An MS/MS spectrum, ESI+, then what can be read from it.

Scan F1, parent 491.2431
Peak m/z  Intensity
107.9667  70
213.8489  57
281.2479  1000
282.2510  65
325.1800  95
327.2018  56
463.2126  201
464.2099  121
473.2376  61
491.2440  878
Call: Precursor loses C2H4 to 463.2126. Tentative formulas, best first: C30H35O6+ (52% of fragment height). The first would be C30H34O6 as [M+H]+. If C30H35O6+: main product ions: 463.2126 C28H31O6+, 325.1800 C21H25O3+. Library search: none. Elutes at 420 s.

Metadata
Organism or sample type: Homo sapiens
Mass spectrometer: Q Exactive
This injection: method: C18 LC-MS/MS positive mode DDA, Q Exactive; treatment: peroxymonosulfate bleaching; material: tooth crown (enamel and dentin)
Study: phase 3 300 human teeth samples
Tags: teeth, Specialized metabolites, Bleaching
